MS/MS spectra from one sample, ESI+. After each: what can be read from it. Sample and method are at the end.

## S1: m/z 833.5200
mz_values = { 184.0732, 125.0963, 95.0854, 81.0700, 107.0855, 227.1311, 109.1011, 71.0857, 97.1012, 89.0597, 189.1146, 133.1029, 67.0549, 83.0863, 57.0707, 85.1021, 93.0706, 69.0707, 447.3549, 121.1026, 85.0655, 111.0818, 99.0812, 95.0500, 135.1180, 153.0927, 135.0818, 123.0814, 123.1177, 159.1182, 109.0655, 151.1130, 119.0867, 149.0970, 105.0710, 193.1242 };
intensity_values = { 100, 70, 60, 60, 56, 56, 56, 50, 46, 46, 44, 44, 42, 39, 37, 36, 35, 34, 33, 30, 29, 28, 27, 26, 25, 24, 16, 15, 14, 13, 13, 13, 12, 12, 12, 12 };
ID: Fragments with one fitting formula: 151.1130 C10H15O+, 135.1180 C10H15+, 123.1177 C9H15+, 121.1026 C9H13+, 111.0818 C7H11O+, 107.0855 C8H11+, 97.1012 C7H13+, 93.0706 C7H9+, 89.0597 C4H9O2+, 85.1021 C6H13+, 83.0863 C6H11+, 81.0700 C6H9+, 71.0857 C5H11+, 69.0707 C5H9+, 67.0549 C5H7+, 57.0707 C4H9+. No formula scored well. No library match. tR 5.6 min.

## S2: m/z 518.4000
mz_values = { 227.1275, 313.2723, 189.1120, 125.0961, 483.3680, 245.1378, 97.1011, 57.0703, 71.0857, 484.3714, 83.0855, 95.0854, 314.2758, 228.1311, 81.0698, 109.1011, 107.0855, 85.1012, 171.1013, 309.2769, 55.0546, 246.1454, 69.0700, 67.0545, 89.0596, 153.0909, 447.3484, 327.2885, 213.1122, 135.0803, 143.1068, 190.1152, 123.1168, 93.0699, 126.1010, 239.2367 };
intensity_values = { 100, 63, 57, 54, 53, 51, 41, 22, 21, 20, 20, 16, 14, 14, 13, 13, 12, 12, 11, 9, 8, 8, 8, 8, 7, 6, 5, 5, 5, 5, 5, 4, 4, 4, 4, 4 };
annotation = ["C12H19O4+", "C19H37O3+", "C9H17O4+", "", "C28H51O6+ (H2O + NH3 lost)", "C12H21O5+", "C7H13+", "C4H9+", "C5H11+", "", "C6H11+", "C7H11+", "", "", "C6H9+", "C8H13+", "C8H11+", "C6H13+", "C9H15O3+", "C20H37O2+", "C4H7+", "", "C5H9+", "C5H7+", "", "C9H13O2+", "C28H47O4+ (H9NO3 lost)", "C20H39O3+", "C11H17O4+", "C9H11O+", "C8H15O2+", "", "C9H15+", "C7H9+", "", "C16H31O+"]
ID: Tentative composition C28H56NO7+. tR 5.7 min.

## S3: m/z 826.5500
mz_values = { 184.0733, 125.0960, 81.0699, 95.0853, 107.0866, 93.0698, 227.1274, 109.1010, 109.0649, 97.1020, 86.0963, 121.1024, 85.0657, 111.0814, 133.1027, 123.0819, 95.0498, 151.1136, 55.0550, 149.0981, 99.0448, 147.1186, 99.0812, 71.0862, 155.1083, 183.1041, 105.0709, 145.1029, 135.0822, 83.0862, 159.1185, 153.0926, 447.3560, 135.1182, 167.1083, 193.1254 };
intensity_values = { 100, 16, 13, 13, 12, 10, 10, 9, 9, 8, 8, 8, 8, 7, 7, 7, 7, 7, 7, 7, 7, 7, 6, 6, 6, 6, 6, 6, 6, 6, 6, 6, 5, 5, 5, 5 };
annotation = ["", "", "C6H9+", "C7H11+", "C8H11+", "C7H9+", "", "C8H13+", "C7H9O+", "C7H13+", "C5H12N+", "C9H13+", "C5H9O+", "C7H11O+", "", "", "C6H7O+", "", "C4H7+", "", "C5H7O2+", "", "C6H11O+", "C5H11+", "", "", "C8H9+", "", "", "C6H11+", "", "", "", "C10H15+", "", ""]
ID: Tentative composition C43H82NNaO10P+. This ion alone may not settle the call. tR 5.6 min.

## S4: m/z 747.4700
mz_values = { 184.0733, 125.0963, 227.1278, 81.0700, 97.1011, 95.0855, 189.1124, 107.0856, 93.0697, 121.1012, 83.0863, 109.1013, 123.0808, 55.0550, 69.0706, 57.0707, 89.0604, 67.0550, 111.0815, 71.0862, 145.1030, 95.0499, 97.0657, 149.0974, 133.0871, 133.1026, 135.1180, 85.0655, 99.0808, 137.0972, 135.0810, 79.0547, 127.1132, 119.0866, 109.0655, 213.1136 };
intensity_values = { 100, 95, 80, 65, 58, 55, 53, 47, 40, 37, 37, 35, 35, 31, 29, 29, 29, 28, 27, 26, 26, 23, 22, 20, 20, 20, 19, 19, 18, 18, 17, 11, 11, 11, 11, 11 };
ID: Fragments with one fitting formula: 137.0972 C9H13O+, 135.1180 C10H15+, 127.1132 C8H15O+, 121.1012 C9H13+, 111.0815 C7H11O+, 109.1013 C8H13+, 107.0856 C8H11+, 97.1011 C7H13+, 95.0855 C7H11+, 89.0604 C4H9O2+, 83.0863 C6H11+, 81.0700 C6H9+, 79.0547 C6H7+, 71.0862 C5H11+, 69.0706 C5H9+, 67.0550 C5H7+, 57.0707 C4H9+, 55.0550 C4H7+. Tentative formulas, best first: C42H67O11+, score 0.10. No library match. tR 5.6 min.

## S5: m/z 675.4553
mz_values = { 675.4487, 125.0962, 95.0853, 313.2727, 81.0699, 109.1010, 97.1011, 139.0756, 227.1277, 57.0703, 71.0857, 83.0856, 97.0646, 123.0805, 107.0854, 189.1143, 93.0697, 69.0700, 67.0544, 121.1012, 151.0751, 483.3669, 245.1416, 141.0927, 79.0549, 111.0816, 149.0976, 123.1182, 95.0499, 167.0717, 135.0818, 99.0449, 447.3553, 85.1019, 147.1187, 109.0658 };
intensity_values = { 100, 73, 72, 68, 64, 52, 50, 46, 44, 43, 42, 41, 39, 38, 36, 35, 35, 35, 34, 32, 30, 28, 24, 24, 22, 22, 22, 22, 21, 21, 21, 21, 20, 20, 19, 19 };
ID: Fragments with one fitting formula: 123.1182 C9H15+, 121.1012 C9H13+, 111.0816 C7H11O+, 109.0658 C7H9O+, 107.0854 C8H11+, 97.1011 C7H13+, 85.1019 C6H13+, 83.0856 C6H11+, 81.0699 C6H9+, 79.0549 C6H7+, 71.0857 C5H11+, 69.0700 C5H9+, 67.0544 C5H7+, 57.0703 C4H9+. No formula scored well. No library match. tR 5.7 min.

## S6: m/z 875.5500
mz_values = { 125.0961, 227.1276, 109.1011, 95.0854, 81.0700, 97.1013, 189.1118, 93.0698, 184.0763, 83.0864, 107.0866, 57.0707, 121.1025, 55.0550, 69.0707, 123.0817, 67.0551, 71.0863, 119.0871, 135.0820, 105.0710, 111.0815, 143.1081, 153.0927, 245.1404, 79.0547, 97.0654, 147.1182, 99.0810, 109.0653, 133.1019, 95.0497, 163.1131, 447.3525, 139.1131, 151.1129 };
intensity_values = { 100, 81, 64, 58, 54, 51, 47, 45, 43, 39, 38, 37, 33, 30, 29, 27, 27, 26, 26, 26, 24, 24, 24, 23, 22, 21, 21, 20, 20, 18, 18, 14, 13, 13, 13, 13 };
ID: Fragments with one fitting formula: 151.1129 C10H15O+, 143.1081 C8H15O2+, 139.1131 C9H15O+, 133.1019 C10H13+, 121.1025 C9H13+, 111.0815 C7H11O+, 107.0866 C8H11+, 97.1013 C7H13+, 93.0698 C7H9+, 83.0864 C6H11+, 81.0700 C6H9+, 79.0547 C6H7+, 71.0863 C5H11+, 69.0707 C5H9+, 67.0551 C5H7+, 57.0707 C4H9+, 55.0550 C4H7+. No formula scored well. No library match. tR 5.6 min.

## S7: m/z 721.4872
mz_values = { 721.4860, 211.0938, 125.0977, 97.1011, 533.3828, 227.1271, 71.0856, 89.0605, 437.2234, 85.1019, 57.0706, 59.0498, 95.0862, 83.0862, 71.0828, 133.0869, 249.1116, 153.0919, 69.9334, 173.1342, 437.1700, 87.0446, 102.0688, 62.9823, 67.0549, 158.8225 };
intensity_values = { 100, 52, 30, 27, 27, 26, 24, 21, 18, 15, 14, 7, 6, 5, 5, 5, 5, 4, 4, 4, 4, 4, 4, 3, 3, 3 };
annotation = ["precursor", "C9H16NaO4+", "", "C7H13+", "", "", "C5H11+", "", "", "C6H13+", "C4H9+", "C3H7O+", "C7H11+", "C6H11+", "", "", "", "C9H13O2+", "", "", "", "C4H7O2+", "", "", "C5H7+", ""]
ID: Tentative composition C39H70NaO10+. tR 5.9 min.

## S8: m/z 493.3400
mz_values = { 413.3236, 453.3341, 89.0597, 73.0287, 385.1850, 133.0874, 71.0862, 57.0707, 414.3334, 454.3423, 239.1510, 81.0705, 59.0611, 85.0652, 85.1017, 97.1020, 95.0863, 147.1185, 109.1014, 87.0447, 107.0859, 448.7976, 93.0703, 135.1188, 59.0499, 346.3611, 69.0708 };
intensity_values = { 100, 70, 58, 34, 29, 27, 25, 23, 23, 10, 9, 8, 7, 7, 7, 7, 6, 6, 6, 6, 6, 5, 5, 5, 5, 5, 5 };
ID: Fragments with one fitting formula: 109.1014 C8H13+, 107.0859 C8H11+, 97.1020 C7H13+, 95.0863 C7H11+, 93.0703 C7H9+, 89.0597 C4H9O2+, 87.0447 C4H7O2+, 85.1017 C6H13+, 81.0705 C6H9+, 73.0287 C3H5O2+, 71.0862 C5H11+, 59.0611 C2H7N2+, 57.0707 C4H9+. No formula scored well. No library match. tR 5.8 min.

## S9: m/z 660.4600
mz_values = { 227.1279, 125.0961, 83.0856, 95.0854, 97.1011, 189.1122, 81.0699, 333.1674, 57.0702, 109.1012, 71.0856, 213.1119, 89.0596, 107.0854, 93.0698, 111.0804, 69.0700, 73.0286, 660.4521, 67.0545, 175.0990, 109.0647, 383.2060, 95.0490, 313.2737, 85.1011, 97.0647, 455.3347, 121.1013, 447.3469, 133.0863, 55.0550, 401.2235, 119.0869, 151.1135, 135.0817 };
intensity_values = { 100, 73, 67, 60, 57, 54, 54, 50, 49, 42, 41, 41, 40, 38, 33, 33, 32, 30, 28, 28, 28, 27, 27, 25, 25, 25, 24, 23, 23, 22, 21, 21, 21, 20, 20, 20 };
annotation = ["C12H19O4+", "", "C6H11+", "C7H11+", "C7H13+", "C9H17O4+", "C6H9+", "", "C4H9+", "C8H13+", "C5H11+", "C11H17O4+", "", "C8H11+", "C7H9+", "C7H11O+", "C5H9+", "C3H5O2+", "precursor", "C5H7+", "", "C7H9O+", "", "C6H7O+", "C19H37O3+", "C6H13+", "C6H9O+", "", "C9H13+", "C28H47O4+", "", "C4H7+", "", "C9H11+", "", "C9H11O+"]
ID: Tentative composition C35H67NO8P+. This ion alone may not settle the call. tR 5.7 min.

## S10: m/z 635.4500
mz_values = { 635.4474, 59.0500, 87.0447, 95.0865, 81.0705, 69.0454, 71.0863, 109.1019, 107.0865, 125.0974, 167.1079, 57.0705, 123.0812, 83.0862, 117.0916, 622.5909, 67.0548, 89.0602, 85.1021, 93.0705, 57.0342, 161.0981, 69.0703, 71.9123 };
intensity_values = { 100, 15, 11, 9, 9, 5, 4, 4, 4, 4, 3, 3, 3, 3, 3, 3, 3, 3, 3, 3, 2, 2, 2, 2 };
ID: Fragments with one fitting formula: 109.1019 C8H13+, 107.0865 C8H11+, 95.0865 C7H11+, 93.0705 C7H9+, 89.0602 C4H9O2+, 87.0447 C4H7O2+, 85.1021 C6H13+, 83.0862 C6H11+, 81.0705 C6H9+, 71.0863 C5H11+, 69.0703 C5H9+, 69.0454 C3H5N2+, 67.0548 C5H7+, 59.0500 C3H7O+, 57.0705 C4H9+, 57.0342 C3H5O+. Tentative formulas, best first: C37H63O8+, score 0.46. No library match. tR 5.8 min.

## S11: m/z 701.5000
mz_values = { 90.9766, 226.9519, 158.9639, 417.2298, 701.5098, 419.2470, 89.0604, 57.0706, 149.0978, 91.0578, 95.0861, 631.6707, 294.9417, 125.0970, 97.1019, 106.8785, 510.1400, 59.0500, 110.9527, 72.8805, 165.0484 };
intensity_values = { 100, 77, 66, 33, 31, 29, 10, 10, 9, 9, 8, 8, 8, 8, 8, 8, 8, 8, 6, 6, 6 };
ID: Fragments with one fitting formula: 97.1019 C7H13+, 95.0861 C7H11+, 89.0604 C4H9O2+, 59.0500 C3H7O+, 57.0706 C4H9+. No formula scored well. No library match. tR 6.0 min.

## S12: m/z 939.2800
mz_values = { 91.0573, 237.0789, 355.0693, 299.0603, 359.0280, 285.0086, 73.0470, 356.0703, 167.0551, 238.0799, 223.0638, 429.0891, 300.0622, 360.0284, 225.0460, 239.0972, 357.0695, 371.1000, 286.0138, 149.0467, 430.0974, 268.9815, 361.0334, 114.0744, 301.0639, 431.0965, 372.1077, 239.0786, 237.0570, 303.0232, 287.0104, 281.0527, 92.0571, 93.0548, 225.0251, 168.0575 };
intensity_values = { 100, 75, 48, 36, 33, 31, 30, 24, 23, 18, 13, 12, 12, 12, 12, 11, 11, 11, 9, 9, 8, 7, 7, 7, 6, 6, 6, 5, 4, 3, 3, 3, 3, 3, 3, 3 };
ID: Reads as siloxane background ion. tR 6.1 min.

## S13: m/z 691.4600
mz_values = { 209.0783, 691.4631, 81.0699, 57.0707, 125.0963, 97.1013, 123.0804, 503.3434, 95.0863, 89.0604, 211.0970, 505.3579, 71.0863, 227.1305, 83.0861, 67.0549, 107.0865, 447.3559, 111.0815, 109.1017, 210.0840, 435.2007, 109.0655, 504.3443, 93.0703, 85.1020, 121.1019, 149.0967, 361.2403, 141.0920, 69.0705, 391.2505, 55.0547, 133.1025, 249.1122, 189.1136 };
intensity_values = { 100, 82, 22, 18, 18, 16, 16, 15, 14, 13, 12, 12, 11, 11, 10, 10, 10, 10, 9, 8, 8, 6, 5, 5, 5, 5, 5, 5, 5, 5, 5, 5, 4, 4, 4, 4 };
annotation = ["", "precursor", "C6H9+", "C4H9+", "", "C7H13+", "", "", "C7H11+", "C4H9O2+", "C11H15O4+", "", "C5H11+", "", "C6H11+", "C5H7+", "C8H11+", "", "C7H11O+", "C8H13+", "", "", "C7H9O+", "", "C7H9+", "C6H13+", "C9H13+", "C10H13O+", "C22H33O4+", "C8H13O2+", "C5H9+", "", "C4H7+", "C10H13+", "C14H17O4+", ""]
ID: Tentative composition C34H68NaO12+. This ion alone may not settle the call. tR 5.7 min.

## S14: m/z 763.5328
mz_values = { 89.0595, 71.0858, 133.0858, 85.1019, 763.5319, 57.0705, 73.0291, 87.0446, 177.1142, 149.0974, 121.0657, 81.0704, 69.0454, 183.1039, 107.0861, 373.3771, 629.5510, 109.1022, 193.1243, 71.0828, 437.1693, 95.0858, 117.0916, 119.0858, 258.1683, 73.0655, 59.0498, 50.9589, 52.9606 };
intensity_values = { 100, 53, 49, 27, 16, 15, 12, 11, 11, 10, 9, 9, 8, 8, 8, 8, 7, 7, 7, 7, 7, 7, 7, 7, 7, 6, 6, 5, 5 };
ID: Fragments with one fitting formula: 119.0858 C9H11+, 109.1022 C8H13+, 107.0861 C8H11+, 95.0858 C7H11+, 89.0595 C4H9O2+, 87.0446 C4H7O2+, 85.1019 C6H13+, 81.0704 C6H9+, 73.0291 C3H5O2+, 71.0858 C5H11+, 69.0454 C3H5N2+, 59.0498 C3H7O+, 57.0705 C4H9+. No formula scored well. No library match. tR 5.9 min.

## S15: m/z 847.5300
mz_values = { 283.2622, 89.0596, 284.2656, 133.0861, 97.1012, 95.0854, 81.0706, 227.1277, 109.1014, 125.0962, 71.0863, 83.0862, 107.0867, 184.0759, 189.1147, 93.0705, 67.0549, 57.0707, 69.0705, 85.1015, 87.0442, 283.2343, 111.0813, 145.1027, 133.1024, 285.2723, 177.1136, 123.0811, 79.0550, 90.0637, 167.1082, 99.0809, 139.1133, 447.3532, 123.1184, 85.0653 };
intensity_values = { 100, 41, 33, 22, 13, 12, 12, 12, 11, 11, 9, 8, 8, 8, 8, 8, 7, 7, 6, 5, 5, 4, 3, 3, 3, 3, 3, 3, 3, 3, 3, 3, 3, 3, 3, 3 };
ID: Fragments with one fitting formula: 109.1014 C8H13+, 107.0867 C8H11+, 97.1012 C7H13+, 93.0705 C7H9+, 89.0596 C4H9O2+, 87.0442 C4H7O2+, 85.1015 C6H13+, 83.0862 C6H11+, 81.0706 C6H9+, 71.0863 C5H11+, 69.0705 C5H9+, 67.0549 C5H7+, 57.0707 C4H9+. No formula scored well. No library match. tR 5.6 min.

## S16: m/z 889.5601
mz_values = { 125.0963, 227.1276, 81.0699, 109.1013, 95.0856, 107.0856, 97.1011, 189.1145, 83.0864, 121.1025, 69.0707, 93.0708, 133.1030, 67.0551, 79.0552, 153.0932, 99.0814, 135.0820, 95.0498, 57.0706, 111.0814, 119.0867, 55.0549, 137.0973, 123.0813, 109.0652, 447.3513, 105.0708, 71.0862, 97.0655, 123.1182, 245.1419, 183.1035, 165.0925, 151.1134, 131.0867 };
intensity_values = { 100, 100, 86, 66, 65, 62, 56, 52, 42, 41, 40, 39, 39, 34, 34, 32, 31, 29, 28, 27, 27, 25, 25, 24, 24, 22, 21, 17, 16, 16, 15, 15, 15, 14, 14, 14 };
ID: Fragments with one fitting formula: 137.0973 C9H13O+, 123.1182 C9H15+, 121.1025 C9H13+, 109.1013 C8H13+, 107.0856 C8H11+, 105.0708 C8H9+, 97.1011 C7H13+, 95.0856 C7H11+, 93.0708 C7H9+, 83.0864 C6H11+, 81.0699 C6H9+, 79.0552 C6H7+, 71.0862 C5H11+, 69.0707 C5H9+, 67.0551 C5H7+, 57.0706 C4H9+, 55.0549 C4H7+. No formula scored well. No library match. tR 5.6 min.

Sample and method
Species: Homo sapiens
MS platform: Q Exactive
Study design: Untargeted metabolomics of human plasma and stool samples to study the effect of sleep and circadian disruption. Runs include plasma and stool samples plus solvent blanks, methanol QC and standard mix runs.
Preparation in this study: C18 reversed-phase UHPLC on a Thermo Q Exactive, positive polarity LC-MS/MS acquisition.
Material: feces
Method: C18 RP-UHPLC, positive mode, Q Exactive
Data set: ONR HumanStudy
